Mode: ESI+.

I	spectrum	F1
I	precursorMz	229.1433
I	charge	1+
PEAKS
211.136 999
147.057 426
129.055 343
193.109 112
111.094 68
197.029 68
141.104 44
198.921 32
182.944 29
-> Best ion formula, uncertain: C12H21O4+. This scan alone may not settle the call. RT 17.3 min.

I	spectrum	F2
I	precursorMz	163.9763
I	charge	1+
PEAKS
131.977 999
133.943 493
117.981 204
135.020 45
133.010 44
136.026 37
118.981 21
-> Reads as inorganic or metal-containing ion. This scan alone may not settle the call. Estimated probability 0.72. RT 17.3 min.

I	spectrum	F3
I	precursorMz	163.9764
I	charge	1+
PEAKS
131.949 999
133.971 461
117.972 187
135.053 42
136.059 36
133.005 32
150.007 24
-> Reads as inorganic or metal-containing ion. This scan alone may not settle the call. Estimated probability 0.69. RT 17.3 min.

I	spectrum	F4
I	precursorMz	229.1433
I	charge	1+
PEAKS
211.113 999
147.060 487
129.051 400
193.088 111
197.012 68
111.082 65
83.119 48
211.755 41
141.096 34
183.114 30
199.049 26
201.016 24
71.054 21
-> Best ion formula, uncertain: C12H21O4+. This scan alone may not settle the call. Much of the strong signal is not assigned to this ion. RT 17.3 min.

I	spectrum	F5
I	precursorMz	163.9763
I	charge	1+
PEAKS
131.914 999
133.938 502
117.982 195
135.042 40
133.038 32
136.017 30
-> Reads as inorganic or metal-containing ion. Estimated probability 0.80. RT 17.3 min.

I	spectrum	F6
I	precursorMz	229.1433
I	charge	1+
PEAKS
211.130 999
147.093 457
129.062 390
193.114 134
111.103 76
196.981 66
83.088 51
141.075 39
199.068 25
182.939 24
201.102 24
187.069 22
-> Best ion formula, uncertain: C12H21O4+. This scan alone may not settle the call. RT 17.3 min.

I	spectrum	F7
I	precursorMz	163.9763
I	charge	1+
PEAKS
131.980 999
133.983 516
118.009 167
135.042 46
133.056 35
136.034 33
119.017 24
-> Reads as inorganic or metal-containing ion. This scan alone may not settle the call. Estimated probability 0.71. RT 17.4 min.

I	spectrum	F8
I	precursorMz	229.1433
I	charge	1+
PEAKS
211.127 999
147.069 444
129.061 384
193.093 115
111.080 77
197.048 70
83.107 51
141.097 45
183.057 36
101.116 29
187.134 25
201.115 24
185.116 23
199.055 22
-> Likely formula C12H20O4 ([M+H]+, ion C12H21O4+). Much of the strong signal is not assigned to this ion. RT 17.4 min.

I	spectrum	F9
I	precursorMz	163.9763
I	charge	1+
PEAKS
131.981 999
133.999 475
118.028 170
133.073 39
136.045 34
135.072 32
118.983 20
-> Reads as inorganic or metal-containing ion. This scan alone may not settle the call. Estimated probability 0.76. RT 17.4 min.

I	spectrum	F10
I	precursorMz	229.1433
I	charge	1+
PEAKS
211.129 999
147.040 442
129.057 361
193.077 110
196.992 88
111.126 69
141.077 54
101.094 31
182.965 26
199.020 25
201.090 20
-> Best ion formula, uncertain: C12H21O4+. This scan alone may not settle the call. Much of the strong signal is not assigned to this ion. RT 17.4 min.

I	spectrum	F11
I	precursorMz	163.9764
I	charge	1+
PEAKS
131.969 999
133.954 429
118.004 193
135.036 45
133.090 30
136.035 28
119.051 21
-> Reads as inorganic or metal-containing ion. This scan alone may not settle the call. Estimated probability 0.68. RT 17.4 min.

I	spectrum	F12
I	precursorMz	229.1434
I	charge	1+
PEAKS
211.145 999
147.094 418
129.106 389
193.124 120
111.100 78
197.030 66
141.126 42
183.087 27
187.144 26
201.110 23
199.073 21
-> Best ion formula, uncertain: C12H21O4+. This scan alone may not settle the call. Much of the strong signal is not assigned to this ion. RT 17.4 min.

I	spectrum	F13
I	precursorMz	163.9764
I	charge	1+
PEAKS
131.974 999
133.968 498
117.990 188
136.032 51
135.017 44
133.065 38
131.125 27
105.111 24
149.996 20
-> Reads as inorganic or metal-containing ion. This scan alone may not settle the call. Estimated probability 0.59. RT 17.4 min.

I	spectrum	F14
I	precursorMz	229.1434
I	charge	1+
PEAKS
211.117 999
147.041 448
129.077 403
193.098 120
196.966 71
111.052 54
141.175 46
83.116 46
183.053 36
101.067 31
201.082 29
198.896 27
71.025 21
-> Best ion formula, uncertain: C12H21O4+. This scan alone may not settle the call. Much of the strong signal is not assigned to this ion. RT 17.4 min.

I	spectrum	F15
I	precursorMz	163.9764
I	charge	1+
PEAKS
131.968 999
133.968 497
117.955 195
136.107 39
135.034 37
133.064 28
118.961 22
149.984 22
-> Reads as inorganic or metal-containing ion. This scan alone may not settle the call. Estimated probability 0.64. RT 17.4 min.

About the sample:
Organism or sample type: Homo sapiens
Acquired on: LTQ Orbitrap Velos (Thermo Scientific)
Preparation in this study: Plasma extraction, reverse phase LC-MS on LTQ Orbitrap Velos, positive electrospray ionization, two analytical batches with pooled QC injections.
Material: maternal plasma
Title: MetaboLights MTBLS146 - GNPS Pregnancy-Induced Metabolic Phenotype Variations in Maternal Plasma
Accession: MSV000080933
